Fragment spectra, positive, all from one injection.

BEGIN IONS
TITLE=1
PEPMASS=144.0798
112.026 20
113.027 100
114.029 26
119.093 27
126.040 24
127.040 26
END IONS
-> Tentative formulas, best first: C10H10N+, score 0.71. Retention 40.6 min.

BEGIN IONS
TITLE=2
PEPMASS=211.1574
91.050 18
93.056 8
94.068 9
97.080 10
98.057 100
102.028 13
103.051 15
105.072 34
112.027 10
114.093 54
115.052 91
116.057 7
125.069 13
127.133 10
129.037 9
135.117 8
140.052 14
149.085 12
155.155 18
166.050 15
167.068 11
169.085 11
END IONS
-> Low-mass fragments fit 155.155 C9H19N2+, 114.093 C6H12NO+. Retention 41.8 min.

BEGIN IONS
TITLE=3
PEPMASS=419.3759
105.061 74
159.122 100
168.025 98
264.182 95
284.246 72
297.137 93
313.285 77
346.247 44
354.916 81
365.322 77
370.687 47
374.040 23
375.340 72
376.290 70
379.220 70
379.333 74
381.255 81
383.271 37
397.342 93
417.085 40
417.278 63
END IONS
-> Ion formula C24H51O5+; adduct and structure open. This ion alone may not settle the call. Much of the strong signal is not assigned to this ion. Retention 33.8 min.

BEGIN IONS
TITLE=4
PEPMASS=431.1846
374.108 3
399.121 6
400.101 2
401.137 5 C24H21N2O2S+ (C2H6 lost)
415.150 44 C25H23N2O2S+ (CH4 lost)
416.158 16
417.169 8
429.312 7
431.185 100
END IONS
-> Ion formula probably C26H27N2O2S+. A better scan would help confirm this. Retention 34.7 min.
Chance of each structure for C26H26N2O2S [M+H]+: CC(C)(C)c1ccc2oc(-c3ccc(-c4nc5cc(C(C)(C)C)ccc5o4)s3)nc2c1, p=0.31; CC1(C)CCN2CCC(C)(C)c3c2c1cc1cc(-c2nc4ccccc4s2)c(=O)oc31, p=0.03; something else, p=0.66

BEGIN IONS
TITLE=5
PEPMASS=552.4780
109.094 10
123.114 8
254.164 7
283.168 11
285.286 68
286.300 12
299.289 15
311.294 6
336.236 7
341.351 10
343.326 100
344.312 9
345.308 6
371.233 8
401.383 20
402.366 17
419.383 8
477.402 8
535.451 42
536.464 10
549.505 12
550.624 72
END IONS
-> Mass differences fit NH3 to 535.451. Retention 35.0 min.

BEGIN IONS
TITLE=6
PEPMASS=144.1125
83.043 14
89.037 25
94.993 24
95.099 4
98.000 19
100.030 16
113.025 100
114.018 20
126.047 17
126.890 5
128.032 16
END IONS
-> No confident match or formula. Retention 42.7 min.

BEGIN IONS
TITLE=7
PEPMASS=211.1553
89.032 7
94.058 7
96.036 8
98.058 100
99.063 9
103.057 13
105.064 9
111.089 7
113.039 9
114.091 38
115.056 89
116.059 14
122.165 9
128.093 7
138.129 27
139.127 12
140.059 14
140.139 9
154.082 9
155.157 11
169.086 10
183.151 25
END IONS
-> Low-mass fragments fit 138.129 C9H16N+. Tentative formulas, best first: C10H19N4O+, score 0.12. Retention 40.5 min.

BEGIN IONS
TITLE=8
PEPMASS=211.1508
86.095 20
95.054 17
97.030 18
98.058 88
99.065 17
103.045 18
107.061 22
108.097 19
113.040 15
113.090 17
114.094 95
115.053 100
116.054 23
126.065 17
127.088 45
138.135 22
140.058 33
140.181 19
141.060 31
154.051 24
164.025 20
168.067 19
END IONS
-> Low-mass fragments fit 86.095 C5H12N+. Commonly read as 86.095 (leucine or isoleucine immonium), though other structures fit. Retention 40.1 min.

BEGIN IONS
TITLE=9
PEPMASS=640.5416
301.275 35 C18H37O3+
302.282 10
319.294 2
359.316 8
360.330 3
377.334 2
417.370 2
640.542 100 C34H74NO9+ (precursor)
END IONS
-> Ion formula probably C34H74NO9+. Retention 34.8 min.

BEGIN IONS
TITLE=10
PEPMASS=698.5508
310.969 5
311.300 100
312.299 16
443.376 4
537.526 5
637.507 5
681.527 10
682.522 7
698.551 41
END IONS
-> Ion formula probably C36H76NO11+. A better scan would help confirm this. Much of the strong signal is not assigned to this ion. Retention 33.3 min.

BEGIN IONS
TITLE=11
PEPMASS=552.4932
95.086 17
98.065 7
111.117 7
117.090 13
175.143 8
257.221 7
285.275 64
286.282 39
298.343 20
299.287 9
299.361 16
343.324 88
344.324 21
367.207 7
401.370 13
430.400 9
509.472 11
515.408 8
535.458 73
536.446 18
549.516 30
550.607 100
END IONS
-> Low-mass fragments fit 111.117 C8H15+. Retention 34.8 min.

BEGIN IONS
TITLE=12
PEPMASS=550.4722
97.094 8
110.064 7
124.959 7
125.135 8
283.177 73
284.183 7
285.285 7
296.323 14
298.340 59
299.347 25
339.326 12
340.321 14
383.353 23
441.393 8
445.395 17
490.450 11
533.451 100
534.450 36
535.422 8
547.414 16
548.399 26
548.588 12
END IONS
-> Ion formula probably C30H64NO7+. A better scan would help confirm this. Retention 33.3 min.

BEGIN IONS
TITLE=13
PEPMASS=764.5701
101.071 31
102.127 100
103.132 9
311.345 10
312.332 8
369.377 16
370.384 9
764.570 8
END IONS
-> Low-mass fragments fit 102.127 C6H16N+, 101.071 C4H9N2O+. Retention 34.2 min.

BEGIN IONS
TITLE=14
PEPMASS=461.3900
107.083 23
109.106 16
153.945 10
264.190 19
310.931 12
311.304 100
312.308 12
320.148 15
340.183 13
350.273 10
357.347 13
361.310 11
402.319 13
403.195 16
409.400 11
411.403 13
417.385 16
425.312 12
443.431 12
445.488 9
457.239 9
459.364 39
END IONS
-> Ion formula probably C26H53O6+. This ion alone may not settle the call. Much of the strong signal is not assigned to this ion. Retention 33.6 min.

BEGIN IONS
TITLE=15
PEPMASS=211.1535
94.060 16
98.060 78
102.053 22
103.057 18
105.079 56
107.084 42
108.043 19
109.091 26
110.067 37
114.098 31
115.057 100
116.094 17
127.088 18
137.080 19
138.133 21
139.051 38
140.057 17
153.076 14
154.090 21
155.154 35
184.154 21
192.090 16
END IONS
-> Low-mass fragments fit 155.154 C9H19N2+. Retention 42.3 min.

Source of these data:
Organism: Micromonospora craterilacus
MS platform: micrOTOF-Q II
Preparation in this study: Cultivation in A1 liquid medium, ethyl acetate extraction, LC-MS on micrOTOF-Q II.
Extract: ethyl acetate
Medium: A1 liquid medium
Material: culture extract
Study: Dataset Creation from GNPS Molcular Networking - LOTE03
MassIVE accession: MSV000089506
